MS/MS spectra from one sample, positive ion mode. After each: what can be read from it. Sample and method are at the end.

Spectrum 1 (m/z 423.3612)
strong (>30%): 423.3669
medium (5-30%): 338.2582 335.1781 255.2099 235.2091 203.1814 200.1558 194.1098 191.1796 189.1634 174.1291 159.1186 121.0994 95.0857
Low-mass fragments fit 95.0857 C7H11+. Eluted at 9.3 min.

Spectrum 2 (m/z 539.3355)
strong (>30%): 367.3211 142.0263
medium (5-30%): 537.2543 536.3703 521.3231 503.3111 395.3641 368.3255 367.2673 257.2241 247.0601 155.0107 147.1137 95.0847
Peaks explained: 521.3231 C26H50O8P+, 503.3111 C26H48O7P+, 367.3211 C23H43O3+, 95.0847 C7H11+. Likely the lipid LPG 20:1 (C26H51O9P, [M+H]+). (p = 0.75). Eluted at 9.3 min.

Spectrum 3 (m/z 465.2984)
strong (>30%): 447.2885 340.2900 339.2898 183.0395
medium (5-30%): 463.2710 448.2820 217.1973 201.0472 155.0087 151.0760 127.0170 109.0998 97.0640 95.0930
Likely formula C23H45O7P ([M+H]+, ion C23H46O7P+). This scan alone may not settle the call. (p = 0.91). Eluted at 9.3 min.
Ranked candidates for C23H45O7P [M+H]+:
CCCCCCCCC=CCCCCCCCC(=O)OCC(O)COP(=O)(O)OCC 43%
CCCCCCCCC=CCCCCCCCC(=O)OCC(O)COP(=O)(OC)OC 17%
something else 40%

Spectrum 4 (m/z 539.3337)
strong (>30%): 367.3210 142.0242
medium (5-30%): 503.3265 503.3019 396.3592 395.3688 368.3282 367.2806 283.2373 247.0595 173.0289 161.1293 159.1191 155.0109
Assigned ions: 367.3210 C23H43O3+, 155.0109 C3H8O5P+. Likely the lipid LPG 20:1 (C26H51O9P, [M+H]+). (p = 0.75). Eluted at 9.4 min.

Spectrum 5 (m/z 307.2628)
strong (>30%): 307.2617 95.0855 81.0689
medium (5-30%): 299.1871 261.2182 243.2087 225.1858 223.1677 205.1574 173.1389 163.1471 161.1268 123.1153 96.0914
Fragments: 95.0855 C7H11+, 81.0689 C6H9+. Composition C20H35O2+; not identified further. Eluted at 9.4 min.

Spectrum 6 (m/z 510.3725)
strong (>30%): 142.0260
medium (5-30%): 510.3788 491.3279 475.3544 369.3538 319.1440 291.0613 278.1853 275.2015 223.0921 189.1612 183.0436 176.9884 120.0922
Losses from the precursor: C2H8NO4P to 369.3538. Eluted at 9.4 min.

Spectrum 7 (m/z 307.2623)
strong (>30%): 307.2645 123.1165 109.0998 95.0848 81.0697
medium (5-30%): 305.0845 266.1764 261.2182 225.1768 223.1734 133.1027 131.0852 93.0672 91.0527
Assigned ions: 123.1165 C9H15+, 95.0848 C7H11+. Composition C20H35O2+; not identified further. Much of the strong signal is not assigned to this ion. Eluted at 9.4 min.

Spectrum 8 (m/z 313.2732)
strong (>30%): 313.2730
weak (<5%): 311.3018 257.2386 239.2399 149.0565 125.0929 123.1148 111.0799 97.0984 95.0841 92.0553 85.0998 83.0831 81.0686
Likely formula C19H36O3 ([M+H]+, ion C19H37O3+). Eluted at 9.4 min.

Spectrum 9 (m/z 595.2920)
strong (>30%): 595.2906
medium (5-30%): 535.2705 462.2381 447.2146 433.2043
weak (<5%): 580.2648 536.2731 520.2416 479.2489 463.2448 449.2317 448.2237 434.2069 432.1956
Peaks explained: 535.2705 C33H35N4O3+, 462.2381 C27H32N3O4+, 432.1956 C30H26NO2+. Ion formula probably C35H39N4O5+. (p = 0.56). Eluted at 9.4 min.

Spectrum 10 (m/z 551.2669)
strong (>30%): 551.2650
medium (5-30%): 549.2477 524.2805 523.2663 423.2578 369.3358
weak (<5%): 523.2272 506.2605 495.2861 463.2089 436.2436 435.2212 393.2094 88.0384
Low-mass fragments fit 88.0384 C3H6NO2+. Eluted at 9.5 min.

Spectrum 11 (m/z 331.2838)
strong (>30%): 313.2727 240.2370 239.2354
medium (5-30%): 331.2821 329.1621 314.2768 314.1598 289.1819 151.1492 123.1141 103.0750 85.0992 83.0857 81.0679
Peaks explained: 313.2727 C19H37O3+, 239.2354 C16H31O+, 103.0750 C5H11O2+. Tentatively the lipid MG 16:0 (C19H38O4, [M+H]+). (p = 0.58). Eluted at 9.5 min.

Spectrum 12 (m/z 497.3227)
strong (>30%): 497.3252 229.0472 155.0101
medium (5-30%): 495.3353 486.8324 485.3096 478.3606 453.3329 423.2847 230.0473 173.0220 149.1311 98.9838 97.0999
Fragment formulas: 423.2847 C21H44O6P+, 229.0472 C6H14O7P+, 155.0101 C3H8O5P+, 98.9838 H4O4P+. Likely the lipid LPG O-18:1 (C24H49O8P, [M+H]+). (p = 0.86). Eluted at 9.5 min.

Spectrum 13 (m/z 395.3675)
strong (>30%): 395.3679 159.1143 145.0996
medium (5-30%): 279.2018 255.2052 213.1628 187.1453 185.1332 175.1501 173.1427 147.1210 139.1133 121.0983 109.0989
Ion formula probably C29H47+. Eluted at 9.5 min.

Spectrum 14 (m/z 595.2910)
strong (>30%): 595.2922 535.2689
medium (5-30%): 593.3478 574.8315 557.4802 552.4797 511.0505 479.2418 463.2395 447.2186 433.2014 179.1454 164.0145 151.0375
Main product ions: 535.2689 C33H35N4O3+, 463.2395 C31H31N2O2+. Ion formula probably C35H39N4O5+. (p = 0.57). Eluted at 9.5 min.

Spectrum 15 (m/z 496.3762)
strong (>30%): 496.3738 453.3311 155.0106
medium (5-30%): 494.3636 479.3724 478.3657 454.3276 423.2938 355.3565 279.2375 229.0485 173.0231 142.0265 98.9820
Tentatively the lipid LPE O-20:0 (C25H54NO6P, [M+H]+). (p = 0.58). Eluted at 9.5 min.

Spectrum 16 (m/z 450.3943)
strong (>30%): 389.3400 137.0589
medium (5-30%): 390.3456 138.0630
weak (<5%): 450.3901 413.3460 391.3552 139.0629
Tentative formulas, best first: C28H52NO3+ (score 0.84, explains 52%). The first would be C28H51NO3 as [M+H]+. If C28H52NO3+: fragments: 391.3552 C26H47O2+, 389.3400 C26H45O2+, 137.0589 C8H9O2+. Eluted at 9.5 min.

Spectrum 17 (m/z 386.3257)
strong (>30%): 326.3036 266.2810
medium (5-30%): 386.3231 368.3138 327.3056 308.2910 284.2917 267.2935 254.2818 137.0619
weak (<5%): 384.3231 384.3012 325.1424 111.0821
Ion formula probably C22H44NO4+. This scan alone may not settle the call. (p = 0.81). Eluted at 9.5 min.

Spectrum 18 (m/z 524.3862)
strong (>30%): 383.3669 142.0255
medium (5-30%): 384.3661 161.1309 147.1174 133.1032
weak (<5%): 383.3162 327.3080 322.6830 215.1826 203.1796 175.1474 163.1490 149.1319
Likely formula C30H54NO4P ([M+H]+, ion C30H55NO4P+). (p = 0.78). Eluted at 9.5 min.
Ranked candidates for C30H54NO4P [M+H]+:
CC(C)C(C)CCC(C)C1CCC2C3CC=C4CC(OP(=O)(O)OCCN)CCC4(C)C3CCC12C (in silico) 15%
something else 85%

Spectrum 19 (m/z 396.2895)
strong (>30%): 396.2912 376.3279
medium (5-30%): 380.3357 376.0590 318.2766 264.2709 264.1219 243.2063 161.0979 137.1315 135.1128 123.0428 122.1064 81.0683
Low-mass fragments fit 137.1315 C10H17+. Eluted at 9.6 min.

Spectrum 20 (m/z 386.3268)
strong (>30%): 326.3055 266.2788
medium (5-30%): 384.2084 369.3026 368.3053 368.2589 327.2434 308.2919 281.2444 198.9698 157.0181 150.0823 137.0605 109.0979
Ion formula probably C22H44NO4+. Eluted at 9.6 min.

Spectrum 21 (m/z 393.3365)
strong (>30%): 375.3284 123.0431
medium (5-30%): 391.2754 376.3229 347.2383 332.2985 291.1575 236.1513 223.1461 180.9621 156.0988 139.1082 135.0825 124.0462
Ion formula probably C25H45O3+. This scan alone may not settle the call. Eluted at 9.6 min.

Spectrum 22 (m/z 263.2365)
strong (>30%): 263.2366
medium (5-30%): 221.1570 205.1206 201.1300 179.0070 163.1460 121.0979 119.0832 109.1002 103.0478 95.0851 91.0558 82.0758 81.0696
Fragments: 109.1002 C8H13+, 95.0851 C7H11+, 81.0696 C6H9+. Composition C18H31O+; not identified further. Eluted at 9.6 min.

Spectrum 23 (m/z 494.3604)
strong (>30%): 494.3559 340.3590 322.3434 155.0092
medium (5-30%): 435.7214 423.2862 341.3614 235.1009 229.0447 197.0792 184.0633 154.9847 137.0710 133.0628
Low-mass fragments fit 137.0710 C7H9N2O+. Eluted at 9.6 min.

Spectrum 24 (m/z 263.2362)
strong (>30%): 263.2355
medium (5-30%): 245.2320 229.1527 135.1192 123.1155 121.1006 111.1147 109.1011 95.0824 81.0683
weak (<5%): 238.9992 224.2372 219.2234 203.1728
Fragments: 121.1006 C9H13+, 109.1011 C8H13+. Composition C18H31O+; not identified further. Eluted at 9.6 min.

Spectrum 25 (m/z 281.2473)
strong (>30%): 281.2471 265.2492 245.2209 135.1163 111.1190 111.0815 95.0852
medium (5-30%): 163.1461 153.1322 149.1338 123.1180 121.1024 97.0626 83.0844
Main product ions: 135.1163 C10H15+, 95.0852 C7H11+, 83.0844 C6H11+. Composition C18H33O2+; not identified further. Eluted at 9.6 min.

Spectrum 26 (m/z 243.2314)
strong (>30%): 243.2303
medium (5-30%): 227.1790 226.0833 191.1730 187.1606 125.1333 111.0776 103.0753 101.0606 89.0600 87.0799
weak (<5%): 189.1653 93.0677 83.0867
Main product ions: 103.0753 C5H11O2+, 87.0799 C5H11O+. Likely formula C15H30O2 ([M+H]+, ion C15H31O2+). Eluted at 9.6 min.

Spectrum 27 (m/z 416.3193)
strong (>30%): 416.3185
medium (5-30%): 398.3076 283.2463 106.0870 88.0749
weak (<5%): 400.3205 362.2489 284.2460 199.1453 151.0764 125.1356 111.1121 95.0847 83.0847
Main product ions: 398.3076 C23H44NO2S+, 283.2463 C18H35S+, 106.0870 C4H12NO2+, 95.0847 C7H11+, 88.0749 C4H10NO+, 83.0847 C6H11+. Ion formula probably C23H46NO3S+. (p = 0.59). Eluted at 9.6 min.

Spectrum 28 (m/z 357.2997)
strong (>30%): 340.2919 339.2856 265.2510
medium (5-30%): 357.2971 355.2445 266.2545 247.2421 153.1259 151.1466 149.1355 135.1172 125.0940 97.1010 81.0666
Composition C21H41O4+; not identified further. This scan alone may not settle the call. Eluted at 9.7 min.

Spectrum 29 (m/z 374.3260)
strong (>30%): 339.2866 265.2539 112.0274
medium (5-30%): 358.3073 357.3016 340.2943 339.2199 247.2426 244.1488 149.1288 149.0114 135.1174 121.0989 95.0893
Assigned ions: 247.2426 C18H31+, 135.1174 C10H15+. Ion formula probably C21H44NO4+. Eluted at 9.7 min.

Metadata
Species: Mus musculus
Mass spectrometer: maXis
Sample: health: autism spectrum disorder model
Study: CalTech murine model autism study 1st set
